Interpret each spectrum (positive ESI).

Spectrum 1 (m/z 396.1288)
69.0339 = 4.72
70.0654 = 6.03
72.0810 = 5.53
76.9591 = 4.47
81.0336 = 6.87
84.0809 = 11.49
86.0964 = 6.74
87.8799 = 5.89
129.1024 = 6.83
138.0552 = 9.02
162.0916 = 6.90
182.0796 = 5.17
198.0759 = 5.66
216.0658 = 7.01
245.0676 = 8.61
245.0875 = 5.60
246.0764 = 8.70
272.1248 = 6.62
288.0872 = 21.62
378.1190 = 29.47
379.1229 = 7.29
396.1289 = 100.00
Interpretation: Losses from the precursor: H2O to 378.1190, C6H12O6 to 216.0658. By mass alone: 138.0552 C7H8NO2+, 129.1024 C6H13N2O+, 86.0964 C5H12N+, 84.0809 C5H10N+, 81.0336 C5H5O+, 72.0810 C4H10N+, 70.0654 C4H8N+, 69.0339 C4H5O+. Elutes at 0.4 min.

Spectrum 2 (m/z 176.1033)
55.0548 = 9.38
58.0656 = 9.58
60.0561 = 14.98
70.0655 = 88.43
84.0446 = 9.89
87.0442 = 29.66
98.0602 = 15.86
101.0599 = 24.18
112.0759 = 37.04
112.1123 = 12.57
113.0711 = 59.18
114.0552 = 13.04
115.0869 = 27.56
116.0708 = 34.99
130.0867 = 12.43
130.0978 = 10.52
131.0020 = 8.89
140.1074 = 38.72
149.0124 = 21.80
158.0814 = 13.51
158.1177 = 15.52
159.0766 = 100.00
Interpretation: Likely Citrulline, NC(=O)NCCCC(N)C(=O)O (C6H13N3O3, [M+H]+). Elutes at 0.3 min.
Chance of each structure for C6H13N3O3 [M+H]+: Citrulline, NC(=O)NCCCC(N)C(=O)O 88%; not listed 12%
Peaks: 55.0548: C4H7+ (loss of C2H7N3O3); 58.0656: C3H8N+ (loss of C3H6N2O3); 70.0655: C4H8N+ (loss of C2H6N2O3); 84.0446: C4H6NO+ (loss of C2H8N2O2); 87.0442: C4H7O2+ (loss of C2H7N3O); 98.0602: C5H8NO+ (loss of CH6N2O2); 101.0599: C5H9O2+ (loss of CH5N3O); 113.0711: C5H9N2O+ (loss of CH5NO2); 114.0552: C5H8NO2+ (loss of CH6N2O); 115.0869: C5H11N2O+ (loss of CH3NO2); 116.0708: C5H10NO2+ (piece *CCCC(N)C(=O)O); 130.0978: C5H12N3O+ (loss of CH2O2); 159.0766: C6H11N2O3+ (loss of NH3)

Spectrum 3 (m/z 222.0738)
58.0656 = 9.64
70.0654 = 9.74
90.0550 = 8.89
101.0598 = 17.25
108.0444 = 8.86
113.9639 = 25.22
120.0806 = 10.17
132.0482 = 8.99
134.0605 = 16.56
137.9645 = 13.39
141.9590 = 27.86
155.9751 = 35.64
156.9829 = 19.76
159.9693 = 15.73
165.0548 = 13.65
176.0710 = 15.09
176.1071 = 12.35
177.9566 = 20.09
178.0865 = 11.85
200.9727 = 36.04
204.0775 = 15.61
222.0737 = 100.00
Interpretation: Ion formula C9H13NNaO4+; adduct and structure open. This ion alone may not settle the call. Elutes at 0.7 min.
